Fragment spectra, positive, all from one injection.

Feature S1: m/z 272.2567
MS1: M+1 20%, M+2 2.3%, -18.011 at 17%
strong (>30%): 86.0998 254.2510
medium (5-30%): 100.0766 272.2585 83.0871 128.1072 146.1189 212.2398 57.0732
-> Likely formula C16H33NO2 ([M+H]+, ion C16H34NO2+). Retention 0.6 min.

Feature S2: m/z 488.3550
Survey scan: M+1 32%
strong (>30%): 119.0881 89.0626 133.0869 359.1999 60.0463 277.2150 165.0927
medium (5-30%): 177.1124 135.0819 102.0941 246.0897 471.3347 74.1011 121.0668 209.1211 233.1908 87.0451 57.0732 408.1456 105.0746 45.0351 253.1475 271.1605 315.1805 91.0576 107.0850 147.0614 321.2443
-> Tentative composition C26H50NO7+. This spectrum alone may not be enough to confirm it. Confidence 0.79. Retention 0.6 min.
Fragment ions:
- 45.0351 C2H5O+
- 87.0451 C4H7O2+
- 107.0850 C8H11+
- 119.0881 C9H11+
- 121.0668 C8H9O+
- 135.0819 C9H11O+
- 165.0927 C10H13O2+
- 233.1908 C16H25O+
- 315.1805 C16H27O6+
- 471.3347 C26H47O7+ loss of NH3

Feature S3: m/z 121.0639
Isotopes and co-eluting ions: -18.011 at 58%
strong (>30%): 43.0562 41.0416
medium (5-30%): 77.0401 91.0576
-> Tentative composition C8H9O+. This spectrum alone may not be enough to confirm it. Some main peaks are unassigned, so the spectrum may be mixed. Retention 0.6 min.

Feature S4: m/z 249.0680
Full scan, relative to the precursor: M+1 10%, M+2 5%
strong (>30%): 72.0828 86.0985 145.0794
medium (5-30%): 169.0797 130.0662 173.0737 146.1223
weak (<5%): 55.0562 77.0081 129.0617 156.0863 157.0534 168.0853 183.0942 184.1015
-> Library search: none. Formula candidates: C12H13N2O2S+, score 0.80. If right, neutral C12H12N2O2S, [M+H]+. If C12H13N2O2S+: main product ions: 183.0942 C12H11N2+, 173.0737 C10H9N2O+, 130.0662 C9H8N+, 55.0562 C4H7+. Retention 0.6 min.

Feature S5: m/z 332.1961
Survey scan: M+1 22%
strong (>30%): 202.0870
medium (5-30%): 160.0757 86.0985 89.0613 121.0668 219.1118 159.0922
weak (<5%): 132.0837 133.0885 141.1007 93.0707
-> [M+H]+ of C18H25N3O3; a weak lead is COC(=O)C(Cc1c[nH]c2ccccc12)NC(=O)C(N)CC(C)C or something close to it. Confidence 0.58. Retention 0.6 min.
Ranked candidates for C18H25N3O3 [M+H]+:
- COC(=O)C(Cc1c[nH]c2ccccc12)NC(=O)C(N)CC(C)C: 0.58
- CCC(C)C(N)C(=O)NC(Cc1c[nH]c2ccccc12)C(=O)OC: 0.18
- none of these: 0.24
Fragment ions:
- 86.0985 C5H12N+
- 93.0707 C7H9+
- 121.0668 C8H9O+
- 159.0922 C10H11N2+
- 160.0757 C10H10NO+
- 202.0870 C12H12NO2+

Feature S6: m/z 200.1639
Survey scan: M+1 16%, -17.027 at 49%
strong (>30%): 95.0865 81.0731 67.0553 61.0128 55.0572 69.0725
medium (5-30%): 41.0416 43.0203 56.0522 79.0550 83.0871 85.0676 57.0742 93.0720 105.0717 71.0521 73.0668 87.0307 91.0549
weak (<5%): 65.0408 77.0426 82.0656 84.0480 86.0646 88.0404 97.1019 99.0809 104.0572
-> Tentative composition C11H22NO2+. This spectrum alone may not be enough to confirm it. Some main peaks are unassigned, so the spectrum may be mixed. Retention 0.6 min.

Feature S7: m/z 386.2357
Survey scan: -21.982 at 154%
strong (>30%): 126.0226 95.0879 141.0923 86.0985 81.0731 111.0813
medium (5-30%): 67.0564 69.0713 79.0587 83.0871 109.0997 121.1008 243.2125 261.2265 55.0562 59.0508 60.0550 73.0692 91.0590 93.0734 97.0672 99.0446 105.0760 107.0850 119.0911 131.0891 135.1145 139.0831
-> Tentative composition C20H36NO4S+. Confidence 0.59. Retention 0.6 min.
Fragment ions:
- 55.0562 C4H7+
- 59.0508 C3H7O+
- 69.0713 C5H9+
- 83.0871 C6H11+
- 86.0985 C5H12N+
- 91.0590 C4H11S+
- 99.0446 C5H7O2+
- 107.0850 C8H11+
- 111.0813 C7H11O+
- 119.0911 C6H15S+
- 121.1008 C9H13+
- 126.0226 C2H8NO3S+
- 131.0891 C7H15S+
- 141.0923 C8H13O2+
- 243.2125 C18H27+
- 261.2265 C15H33OS+

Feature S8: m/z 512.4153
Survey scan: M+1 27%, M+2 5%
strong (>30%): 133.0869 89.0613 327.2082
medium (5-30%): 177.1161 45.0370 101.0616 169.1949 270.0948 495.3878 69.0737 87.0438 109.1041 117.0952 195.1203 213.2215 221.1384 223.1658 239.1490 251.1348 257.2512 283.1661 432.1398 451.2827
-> [M+NH4]+ of C26H54O8; a weak lead is Dodecylheptaglycol, CCCCCCCCCCCCOCCOCCOCCOCCOCCOCCOCCO or something close to it. Confidence 0.66. Retention 0.6 min.
Ranked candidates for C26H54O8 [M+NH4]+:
- Dodecylheptaglycol, CCCCCCCCCCCCOCCOCCOCCOCCOCCOCCOCCO: 0.66
- none of these: 0.34
Fragment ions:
- 87.0438 C4H7O2+
- 89.0613 C4H9O2+
- 101.0616 C5H9O2+
- 133.0869 C6H13O3+
- 169.1949 C12H25+
- 195.1203 C15H15+
- 213.2215 C14H29O+
- 221.1384 C10H21O5+
- 239.1490 C10H23O6+
- 257.2512 C16H33O2+

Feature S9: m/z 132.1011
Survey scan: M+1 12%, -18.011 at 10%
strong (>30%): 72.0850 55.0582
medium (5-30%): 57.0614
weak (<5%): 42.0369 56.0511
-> Tentative composition C6H14NO2+. This scan alone may not settle the call. Some main peaks are unassigned, so the spectrum may be mixed. Retention 0.6 min.

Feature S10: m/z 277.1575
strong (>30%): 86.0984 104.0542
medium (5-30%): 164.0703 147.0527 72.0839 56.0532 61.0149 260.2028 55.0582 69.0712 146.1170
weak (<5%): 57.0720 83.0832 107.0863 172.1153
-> Tentative composition C12H25N2O3S+. This spectrum alone may not be enough to confirm it. Confidence 0.58. Retention 0.6 min.
Fragment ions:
- 69.0712 C5H9+
- 86.0984 C5H12N+
- 104.0542 C4H10NS+
- 107.0863 C8H11+
- 172.1153 C9H18NS+

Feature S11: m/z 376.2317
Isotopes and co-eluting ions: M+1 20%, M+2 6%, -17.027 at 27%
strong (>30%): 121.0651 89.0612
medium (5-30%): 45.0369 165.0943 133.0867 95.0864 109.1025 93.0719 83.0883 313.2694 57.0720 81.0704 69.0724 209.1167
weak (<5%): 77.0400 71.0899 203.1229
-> Likely OCCOCCOCCOCCOCCOCCOc1ccccc1 (C18H30O7, [M+NH4]+). Likely class: Phenol ethers. Confidence 0.73. Retention 0.6 min.
Ranked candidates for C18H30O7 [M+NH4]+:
- OCCOCCOCCOCCOCCOCCOc1ccccc1: 0.73
- none of these: 0.27
Fragment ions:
- 77.0400 C6H5+ phenyl
- 81.0704 C6H9+
- 89.0612 C4H9O2+ (piece *CCOCCO)
- 93.0719 C7H9+
- 95.0864 C7H11+
- 109.1025 C8H13+
- 121.0651 C8H9O+ (piece *CCOc1ccccc1)
- 133.0867 C6H13O3+ (piece *CCOCCOCCO)

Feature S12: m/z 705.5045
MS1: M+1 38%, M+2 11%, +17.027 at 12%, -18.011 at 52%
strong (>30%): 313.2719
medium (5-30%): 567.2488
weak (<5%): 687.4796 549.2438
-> Tentative composition C38H74O9P+. Another ion of the same compound would help confirm this. Retention 0.6 min.

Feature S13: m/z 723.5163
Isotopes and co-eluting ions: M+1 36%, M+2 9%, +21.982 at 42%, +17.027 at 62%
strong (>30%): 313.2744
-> Tentative composition C38H76O10P+. Retention 0.7 min.
Fragment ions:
- 313.2744 C19H37O3+

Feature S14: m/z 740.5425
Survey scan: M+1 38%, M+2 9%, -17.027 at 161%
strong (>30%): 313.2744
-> Likely formula C38H75O10P ([M+NH4]+, ion C38H79NO10P+). Confidence 0.78. Retention 0.7 min.
Fragment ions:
- 313.2744 C19H37O3+

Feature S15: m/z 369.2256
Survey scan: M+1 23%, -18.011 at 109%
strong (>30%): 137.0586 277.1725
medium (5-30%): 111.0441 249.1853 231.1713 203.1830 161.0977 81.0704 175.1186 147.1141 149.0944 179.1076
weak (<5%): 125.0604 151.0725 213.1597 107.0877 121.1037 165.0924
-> Tentative composition C20H33O6+. Another ion of the same compound would help confirm this. Retention 0.7 min.

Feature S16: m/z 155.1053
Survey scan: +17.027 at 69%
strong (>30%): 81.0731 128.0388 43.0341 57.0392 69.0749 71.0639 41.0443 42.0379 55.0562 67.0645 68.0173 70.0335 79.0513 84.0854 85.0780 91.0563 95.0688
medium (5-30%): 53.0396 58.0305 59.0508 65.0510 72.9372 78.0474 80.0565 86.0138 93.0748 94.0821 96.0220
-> Tentative composition C9H15O2+. Possibly formed in the source. Some main peaks are unassigned, so the spectrum may be mixed. Retention 0.7 min.

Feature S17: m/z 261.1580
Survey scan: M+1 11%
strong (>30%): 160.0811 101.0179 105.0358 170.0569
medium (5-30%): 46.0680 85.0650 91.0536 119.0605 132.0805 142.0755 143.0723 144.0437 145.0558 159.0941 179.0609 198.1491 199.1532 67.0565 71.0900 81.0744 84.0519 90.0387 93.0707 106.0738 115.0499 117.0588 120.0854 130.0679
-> Composition C15H21N2O2+; not identified further. Another ion of the same compound would help confirm this. Some main peaks are unassigned, so the spectrum may be mixed. Retention 0.7 min.

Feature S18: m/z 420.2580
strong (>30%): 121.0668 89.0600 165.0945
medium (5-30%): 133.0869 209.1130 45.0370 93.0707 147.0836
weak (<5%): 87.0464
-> Likely OCCOCCOCCOCCOCCOCCOCCOc1ccccc1 (C20H34O8, [M+NH4]+). Confidence 0.76. Retention 0.7 min.
Ranked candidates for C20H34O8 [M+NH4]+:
- OCCOCCOCCOCCOCCOCCOCCOc1ccccc1: 0.76
- none of these: 0.24
Fragment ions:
- 89.0600 C4H9O2+ (piece *CCOCCO)
- 93.0707 C7H9+
- 121.0668 C8H9O+ (piece *CCOc1ccccc1)
- 133.0869 C6H13O3+ (piece *CCOCCOCCO)

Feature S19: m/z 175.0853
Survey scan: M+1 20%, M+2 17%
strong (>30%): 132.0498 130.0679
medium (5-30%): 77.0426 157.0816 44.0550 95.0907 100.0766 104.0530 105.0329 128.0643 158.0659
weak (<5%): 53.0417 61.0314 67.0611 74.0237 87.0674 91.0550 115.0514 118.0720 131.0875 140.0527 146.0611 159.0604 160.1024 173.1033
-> Tentative composition C10H11N2O+. This spectrum alone may not be enough to confirm it. Some main peaks are unassigned, so the spectrum may be mixed. Retention 0.7 min.

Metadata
Organism: Haliotis discus hannai
Acquired on: ABI Sciex 5600 TripleTOF
Study design: Juvenile Pacific abalone were acclimated at 10 °C or 30 °C for 62 days, then exposed to acute 31 °C heat stress. Hepatopancreas metabolomes were compared before and after heat exposure to study metabolic adaptation to heat.
Acclimation: 30 °C for 62 days
Material: hepatopancreas
Treatment: 31 °C acute heat for 3 hours
Method: positive ion mode, HILIC
Run details: heat exposure: group H exposure to 31°C for 3hours
Title: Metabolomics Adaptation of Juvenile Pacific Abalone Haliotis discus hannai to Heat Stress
